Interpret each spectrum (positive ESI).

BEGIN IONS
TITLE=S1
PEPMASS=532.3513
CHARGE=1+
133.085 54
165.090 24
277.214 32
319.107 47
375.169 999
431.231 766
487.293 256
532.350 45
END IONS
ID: Tentative formulas, best first: C31H51NO4P+, score 0.76. The first would be C31H50NO4P as [M+H]+. Under C31H51NO4P+: assigned ions: 487.293 C29H44O4P+, 431.231 C25H36O4P+, 375.169 C21H28O4P+, 319.107 C17H20O4P+. Observed at 13.5 min.

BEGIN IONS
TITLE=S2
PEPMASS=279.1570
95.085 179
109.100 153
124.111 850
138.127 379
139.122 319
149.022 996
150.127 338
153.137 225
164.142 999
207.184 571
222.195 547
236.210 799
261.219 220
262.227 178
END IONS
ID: Ion formula probably C16H23O4+. Observed at 11.8 min.

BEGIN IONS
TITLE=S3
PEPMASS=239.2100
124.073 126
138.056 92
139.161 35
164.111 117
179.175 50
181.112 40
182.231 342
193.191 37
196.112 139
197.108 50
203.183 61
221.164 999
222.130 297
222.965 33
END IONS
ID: Ion formula C14H27N2O+; adduct and structure open. This scan alone may not settle the call. Some main peaks are unassigned, so the spectrum may be mixed. Observed at 14.0 min.

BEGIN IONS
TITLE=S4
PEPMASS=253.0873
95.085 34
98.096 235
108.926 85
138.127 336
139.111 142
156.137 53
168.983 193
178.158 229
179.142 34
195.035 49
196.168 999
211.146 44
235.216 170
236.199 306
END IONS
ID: Low-mass fragments fit 139.111 C9H15O+. Observed at 13.8 min.

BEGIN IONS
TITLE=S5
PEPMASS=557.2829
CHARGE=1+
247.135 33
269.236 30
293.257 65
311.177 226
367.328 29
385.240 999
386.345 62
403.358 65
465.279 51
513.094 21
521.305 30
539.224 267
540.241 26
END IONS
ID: Ion formula probably C28H46O9P+. This scan alone may not settle the call. Observed at 12.0 min.

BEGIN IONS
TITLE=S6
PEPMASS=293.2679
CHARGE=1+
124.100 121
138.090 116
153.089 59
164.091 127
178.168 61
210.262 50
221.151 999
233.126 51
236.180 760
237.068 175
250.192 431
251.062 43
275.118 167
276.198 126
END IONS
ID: Ion formula C17H33N4+; adduct and structure open. This scan alone may not settle the call. Some main peaks are unassigned, so the spectrum may be mixed. Observed at 11.3 min.

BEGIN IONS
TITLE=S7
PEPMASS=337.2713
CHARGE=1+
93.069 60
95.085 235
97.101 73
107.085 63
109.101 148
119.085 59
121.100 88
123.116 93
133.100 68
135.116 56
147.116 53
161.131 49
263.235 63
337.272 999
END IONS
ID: Probably MG 18:2, C21H38O4, as [M+H-H2O]+. Observed at 12.4 min.
Assigned peaks: 93.069: C7H9+; 95.085: C7H11+; 97.101: C7H13+; 107.085: C8H11+; 109.101: C8H13+; 119.085: C9H11+; 121.100: C9H13+; 123.116: C9H15+; 133.100: C10H13+; 135.116: C10H15+; 147.116: C11H15+; 161.131: C12H17+; 263.235: C18H31O+ loss of C3H6O2; 337.272: C21H37O3+ precursor

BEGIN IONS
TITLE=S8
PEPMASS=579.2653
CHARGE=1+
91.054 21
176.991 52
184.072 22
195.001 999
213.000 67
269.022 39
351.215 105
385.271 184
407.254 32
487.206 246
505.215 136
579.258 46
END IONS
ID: A weak lead: LPG 22:6, C28H45O9P, [M+Na]+. Another ion of the same compound would help confirm this. Observed at 12.1 min.
Assigned peaks: 176.991: C3H7NaO5P+; 195.001: C3H9NaO6P+; 351.215: C20H31O5+

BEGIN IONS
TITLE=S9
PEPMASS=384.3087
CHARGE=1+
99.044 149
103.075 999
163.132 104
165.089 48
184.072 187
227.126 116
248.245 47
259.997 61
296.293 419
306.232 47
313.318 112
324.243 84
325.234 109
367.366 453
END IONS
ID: Low-mass fragments fit 163.132 C8H19O3+, 103.075 C5H11O2+, 99.044 C5H7O2+. Observed at 14.2 min.

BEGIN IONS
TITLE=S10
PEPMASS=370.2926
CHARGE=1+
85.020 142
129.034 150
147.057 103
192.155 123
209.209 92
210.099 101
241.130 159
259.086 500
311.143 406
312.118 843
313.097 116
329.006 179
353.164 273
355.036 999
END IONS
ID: Ion formula probably C21H40NO4+. This scan alone may not settle the call. Some main peaks are unassigned, so the spectrum may be mixed. Observed at 10.8 min.

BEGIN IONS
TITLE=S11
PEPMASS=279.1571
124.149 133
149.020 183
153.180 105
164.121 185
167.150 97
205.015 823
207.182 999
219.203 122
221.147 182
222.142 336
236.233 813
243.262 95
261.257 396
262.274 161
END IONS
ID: Ion formula probably C16H23O4+. This scan alone may not settle the call. Some main peaks are unassigned, so the spectrum may be mixed. Observed at 14.2 min.

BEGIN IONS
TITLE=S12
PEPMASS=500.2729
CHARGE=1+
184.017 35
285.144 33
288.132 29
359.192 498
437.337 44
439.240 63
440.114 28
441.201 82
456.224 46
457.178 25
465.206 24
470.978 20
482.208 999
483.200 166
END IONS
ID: Ion formula probably C28H34N7O2+. Some main peaks are unassigned, so the spectrum may be mixed. Observed at 13.9 min.

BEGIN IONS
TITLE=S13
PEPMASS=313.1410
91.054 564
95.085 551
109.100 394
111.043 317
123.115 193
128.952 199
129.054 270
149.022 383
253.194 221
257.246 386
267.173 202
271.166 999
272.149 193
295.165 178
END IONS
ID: Ion formula probably C19H21O4+. The call may need more than this one scan. Observed at 10.9 min.
Assigned peaks: 91.054: C7H7+; 95.085: C7H11+; 109.100: C8H13+; 111.043: C6H7O2+; 123.115: C9H15+; 129.054: C6H9O3+; 149.022: C8H5O3+

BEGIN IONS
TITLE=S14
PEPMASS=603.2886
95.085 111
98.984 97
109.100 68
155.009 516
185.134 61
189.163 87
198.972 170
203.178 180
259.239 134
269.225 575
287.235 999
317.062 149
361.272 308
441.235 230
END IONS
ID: A weak lead: LPI 20:4, C29H49O12P, [M+H-H2O]+. Observed at 11.6 min.
Assigned peaks: 95.085: C7H11+; 98.984: H4O4P+; 109.100: C8H13+; 155.009: C3H8O5P+; 189.163: C14H21+; 203.178: C15H23+; 259.239: C19H31+; 269.225: C20H29+; 287.235: C20H31O+; 317.062: C9H18O10P+; 361.272: C23H37O3+

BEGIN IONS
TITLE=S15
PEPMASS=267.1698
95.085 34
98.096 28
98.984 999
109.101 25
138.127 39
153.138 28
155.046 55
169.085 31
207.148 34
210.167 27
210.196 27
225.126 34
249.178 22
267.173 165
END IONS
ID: Tentatively Tributyl phosphate, CCCCOP(=O)(OCCCC)OCCCC (C12H27O4P, [M+H]+). This scan alone may not settle the call. Observed at 12.8 min.
Assigned peaks: 98.984: H4O4P+; 155.046: C4H12O4P+; 267.173: C12H28O4P+ precursor
Ranked candidates for C12H27O4P [M+H]+: Tributyl phosphate, CCCCOP(=O)(OCCCC)OCCCC, p=0.52; Triisobutyl phosphate, CC(C)COP(=O)(OCC(C)C)OCC(C)C, p=0.04; none of these, p=0.44

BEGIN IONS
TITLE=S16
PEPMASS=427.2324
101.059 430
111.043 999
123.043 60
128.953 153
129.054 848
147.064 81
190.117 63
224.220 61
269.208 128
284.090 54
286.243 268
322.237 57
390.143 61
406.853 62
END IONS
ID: Low-mass fragments fit 129.054 C6H9O3+, 123.043 C7H7O2+, 111.043 C6H7O2+, 101.059 C5H9O2+. Observed at 12.6 min.

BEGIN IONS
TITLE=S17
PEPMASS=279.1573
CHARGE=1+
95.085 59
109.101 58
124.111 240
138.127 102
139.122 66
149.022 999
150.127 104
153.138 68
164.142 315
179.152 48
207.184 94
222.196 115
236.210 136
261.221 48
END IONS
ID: Ion C16H23O4+, likely [M+H]+ of C16H22O4; structure open. Observed at 12.9 min.

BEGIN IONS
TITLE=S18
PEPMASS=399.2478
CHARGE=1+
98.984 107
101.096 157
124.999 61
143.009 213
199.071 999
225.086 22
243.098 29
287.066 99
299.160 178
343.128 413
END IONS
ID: [M+H]+ of C18H39O7P; probably Tri(butoxyethyl)phosphate, CCCCOCCOP(=O)(OCCOCCCC)OCCOCCCC or a near isomer. Class: Organic phosphoric acids and derivatives. Observed at 11.2 min.
Assigned peaks: 98.984: H4O4P+; 101.096: C6H13O+; 124.999: C2H6O4P+; 143.009: C2H8O5P+; 199.071: C6H16O5P+; 299.160: C12H28O6P+
Ranked candidates for C18H39O7P [M+H]+: Tri(butoxyethyl)phosphate, CCCCOCCOP(=O)(OCCOCCCC)OCCOCCCC, p=0.44; none of these, p=0.56

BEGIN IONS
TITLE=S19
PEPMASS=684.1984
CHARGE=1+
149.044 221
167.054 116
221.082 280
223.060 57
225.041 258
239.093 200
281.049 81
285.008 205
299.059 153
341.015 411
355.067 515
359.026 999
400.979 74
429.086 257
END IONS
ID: Likely siloxane background ion. Observed at 10.9 min.

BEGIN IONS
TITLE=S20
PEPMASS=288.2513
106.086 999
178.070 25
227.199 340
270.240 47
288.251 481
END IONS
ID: [M+H]+ of C16H33NO3; probably Lauryl diethanolamide, CCCCCCCCCCCC(=O)N(CCO)CCO or a near isomer. Class: Fatty Acyls. Observed at 11.8 min.
Assigned peaks: 106.086: C4H12NO2+; 227.199: C14H27O2+ loss of C2H7NO; 270.240: C16H32NO2+ loss of H2O; 288.251: C16H34NO3+ precursor
Ranked candidates for C16H33NO3 [M+H]+: Lauryl diethanolamide, CCCCCCCCCCCC(=O)N(CCO)CCO, p=0.43; none of these, p=0.57

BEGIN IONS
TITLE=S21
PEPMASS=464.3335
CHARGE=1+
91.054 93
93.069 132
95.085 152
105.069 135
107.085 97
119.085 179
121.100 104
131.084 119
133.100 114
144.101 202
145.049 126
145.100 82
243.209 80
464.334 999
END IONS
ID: A weak lead: CAR 20:4;O, C27H45NO5, [M+H]+. Observed at 12.5 min.
Assigned peaks: 91.054: C7H7+; 93.069: C7H9+; 95.085: C7H11+; 105.069: C8H9+; 107.085: C8H11+; 119.085: C9H11+; 121.100: C9H13+; 131.084: C10H11+; 133.100: C10H13+; 144.101: C7H14NO2+; 145.049: C6H9O4+; 145.100: C11H13+; 243.209: C18H27+; 464.334: C27H46NO5+ precursor

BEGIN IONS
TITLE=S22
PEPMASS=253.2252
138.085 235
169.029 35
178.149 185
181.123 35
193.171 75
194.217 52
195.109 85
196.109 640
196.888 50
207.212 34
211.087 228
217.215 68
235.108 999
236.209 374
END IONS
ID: Ion formula C15H29N2O+; adduct and structure open. This scan alone may not settle the call. Some main peaks are unassigned, so the spectrum may be mixed. Observed at 11.8 min.

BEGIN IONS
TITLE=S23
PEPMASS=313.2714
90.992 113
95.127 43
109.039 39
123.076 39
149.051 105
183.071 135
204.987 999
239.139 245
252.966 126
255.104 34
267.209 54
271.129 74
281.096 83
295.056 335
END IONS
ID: Ion formula C19H37O3+; adduct and structure open. This scan alone may not settle the call. Some main peaks are unassigned, so the spectrum may be mixed. Observed at 12.0 min.

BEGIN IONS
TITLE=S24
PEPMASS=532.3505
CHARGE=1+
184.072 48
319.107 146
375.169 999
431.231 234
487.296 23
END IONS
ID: Tentative formulas, best first: C31H51NO4P+, score 0.80. The first would be C31H50NO4P as [M+H]+. Under C31H51NO4P+: fragments: 431.231 C25H36O4P+, 375.169 C21H28O4P+, 319.107 C17H20O4P+, 184.072 C5H15NO4P+. Observed at 11.4 min.

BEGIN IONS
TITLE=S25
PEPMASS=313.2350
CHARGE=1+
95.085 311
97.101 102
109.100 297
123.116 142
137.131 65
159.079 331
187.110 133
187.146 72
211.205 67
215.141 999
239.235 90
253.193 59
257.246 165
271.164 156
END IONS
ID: Ion formula probably C18H33O4+. The call may need more than this one scan. Observed at 13.1 min.
Assigned peaks: 95.085: C7H11+; 97.101: C7H13+; 109.100: C8H13+; 123.116: C9H15+; 137.131: C10H17+; 159.079: C11H11O+; 211.205: C14H27O+; 215.141: C15H19O+ loss of C3H14O3; 239.235: C16H31O+ loss of C2H2O3; 257.246: C16H33O2+ loss of C2O2

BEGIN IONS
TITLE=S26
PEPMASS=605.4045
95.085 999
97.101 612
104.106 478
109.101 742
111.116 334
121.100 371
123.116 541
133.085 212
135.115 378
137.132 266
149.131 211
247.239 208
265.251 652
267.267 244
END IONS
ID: Low-mass fragments fit 149.131 C11H17+, 137.132 C10H17+, 135.115 C10H15+, 123.116 C9H15+, 121.100 C9H13+, 111.116 C8H15+, 109.101 C8H13+, 104.106 C5H14NO+, 97.101 C7H13+, 95.085 C7H11+. Possible markers: 104.106 (choline). Observed at 13.5 min.

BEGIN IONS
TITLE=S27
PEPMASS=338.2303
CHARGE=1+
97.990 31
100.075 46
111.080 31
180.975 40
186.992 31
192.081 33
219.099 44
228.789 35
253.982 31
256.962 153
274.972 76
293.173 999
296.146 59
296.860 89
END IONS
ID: Mass differences fit C2H7N to 293.173. Tentative formulas, best first: C19H32NO4+, score 0.27. Observed at 12.1 min.

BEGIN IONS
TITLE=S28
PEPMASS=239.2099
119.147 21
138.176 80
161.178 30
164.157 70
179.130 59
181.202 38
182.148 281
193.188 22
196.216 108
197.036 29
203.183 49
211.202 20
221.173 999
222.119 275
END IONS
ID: Ion formula C14H27N2O+; adduct and structure open. This scan alone may not settle the call. Some main peaks are unassigned, so the spectrum may be mixed. Observed at 12.8 min.

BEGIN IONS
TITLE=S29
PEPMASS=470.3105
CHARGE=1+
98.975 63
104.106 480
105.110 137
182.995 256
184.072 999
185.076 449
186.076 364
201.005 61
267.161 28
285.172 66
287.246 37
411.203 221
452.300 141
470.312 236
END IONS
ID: Mass differences fit H2O to 452.300. Low-mass fragments fit 104.106 C5H14NO+. Possible markers: 104.106 (choline). Observed at 13.2 min.

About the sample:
Organism or sample type: Mus musculus
Strain: C57BL/6J
Material: lung
Method: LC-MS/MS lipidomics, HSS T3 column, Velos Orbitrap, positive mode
Project: Lipidomics reveals dramatic lipid compositional changes in the maturing postnatal lung
Tags: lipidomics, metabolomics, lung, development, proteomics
